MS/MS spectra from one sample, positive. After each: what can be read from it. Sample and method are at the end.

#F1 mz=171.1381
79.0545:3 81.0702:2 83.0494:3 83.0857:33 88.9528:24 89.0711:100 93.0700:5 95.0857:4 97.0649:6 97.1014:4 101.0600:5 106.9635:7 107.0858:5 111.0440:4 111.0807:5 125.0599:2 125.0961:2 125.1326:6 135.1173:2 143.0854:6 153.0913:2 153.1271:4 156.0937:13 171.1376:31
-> Low-mass fragments fit 125.1326 C9H17+, 97.0649 C6H9O+, 83.0857 C6H11+. It comes off at 8.7 min.

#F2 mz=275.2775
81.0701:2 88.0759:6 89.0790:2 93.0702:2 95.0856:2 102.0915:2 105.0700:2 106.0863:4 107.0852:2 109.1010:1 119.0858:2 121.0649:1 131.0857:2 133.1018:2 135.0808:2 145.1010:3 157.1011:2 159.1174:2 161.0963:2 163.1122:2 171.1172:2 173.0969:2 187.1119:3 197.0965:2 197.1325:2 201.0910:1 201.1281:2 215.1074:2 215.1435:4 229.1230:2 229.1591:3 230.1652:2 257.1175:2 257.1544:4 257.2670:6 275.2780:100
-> Unknown. It comes off at 8.7 min.

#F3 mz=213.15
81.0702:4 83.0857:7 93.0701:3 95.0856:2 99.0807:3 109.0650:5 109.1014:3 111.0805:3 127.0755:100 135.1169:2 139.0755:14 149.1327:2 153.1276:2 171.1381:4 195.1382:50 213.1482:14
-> Low-mass fragments fit 127.0755 C7H11O2+, 109.0650 C7H9O+, 83.0857 C6H11+. It comes off at 8.7 min.

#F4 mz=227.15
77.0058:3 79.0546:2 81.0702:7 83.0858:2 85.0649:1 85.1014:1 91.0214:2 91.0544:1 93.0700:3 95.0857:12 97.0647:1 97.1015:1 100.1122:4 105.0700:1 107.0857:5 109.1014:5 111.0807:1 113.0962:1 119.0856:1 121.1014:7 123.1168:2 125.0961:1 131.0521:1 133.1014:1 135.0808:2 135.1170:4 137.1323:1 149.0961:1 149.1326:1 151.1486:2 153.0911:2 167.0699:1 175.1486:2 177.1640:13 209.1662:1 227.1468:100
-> Low-mass fragments fit 149.1326 C11H17+, 137.1323 C10H17+, 123.1168 C9H15+, 119.0856 C9H11+, 105.0700 C8H9+, 100.1122 C6H14N+. It comes off at 8.7 min.

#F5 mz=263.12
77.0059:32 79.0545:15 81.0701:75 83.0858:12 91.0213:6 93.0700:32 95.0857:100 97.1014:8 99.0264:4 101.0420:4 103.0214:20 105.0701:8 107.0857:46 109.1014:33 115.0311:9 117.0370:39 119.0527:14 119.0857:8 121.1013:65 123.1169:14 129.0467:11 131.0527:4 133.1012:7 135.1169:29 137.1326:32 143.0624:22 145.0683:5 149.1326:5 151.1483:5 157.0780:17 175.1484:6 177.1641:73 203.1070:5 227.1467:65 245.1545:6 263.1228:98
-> Low-mass fragments fit 151.1483 C11H19+, 149.1326 C11H17+, 137.1326 C10H17+, 135.1169 C10H15+, 133.1012 C10H13+, 123.1169 C9H15+, 121.1013 C9H13+, 119.0857 C9H11+, 109.1014 C8H13+, 107.0857 C8H11+, 105.0701 C8H9+, 97.1014 C7H13+, 95.0857 C7H11+, 93.0700 C7H9+, 83.0858 C6H11+, 81.0701 C6H9+, 79.0545 C6H7+. It comes off at 8.8 min.

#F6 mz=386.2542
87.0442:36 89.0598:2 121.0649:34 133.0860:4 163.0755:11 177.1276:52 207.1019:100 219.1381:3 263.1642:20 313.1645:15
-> Low-mass fragments fit 121.0649 C8H9O+, 87.0442 C4H7O2+. It comes off at 8.8 min.

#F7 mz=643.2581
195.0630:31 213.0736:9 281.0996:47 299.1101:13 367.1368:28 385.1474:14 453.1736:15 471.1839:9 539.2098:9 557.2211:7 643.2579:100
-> Unknown. It comes off at 8.8 min.

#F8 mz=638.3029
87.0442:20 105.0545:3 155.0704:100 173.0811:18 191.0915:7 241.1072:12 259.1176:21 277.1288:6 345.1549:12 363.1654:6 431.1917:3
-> Low-mass fragments fit 173.0811 C8H13O4+, 155.0704 C8H11O3+, 87.0442 C4H7O2+. It comes off at 8.8 min.

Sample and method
Source given for the study: environmental samples
Instrument: Q Exactive
Study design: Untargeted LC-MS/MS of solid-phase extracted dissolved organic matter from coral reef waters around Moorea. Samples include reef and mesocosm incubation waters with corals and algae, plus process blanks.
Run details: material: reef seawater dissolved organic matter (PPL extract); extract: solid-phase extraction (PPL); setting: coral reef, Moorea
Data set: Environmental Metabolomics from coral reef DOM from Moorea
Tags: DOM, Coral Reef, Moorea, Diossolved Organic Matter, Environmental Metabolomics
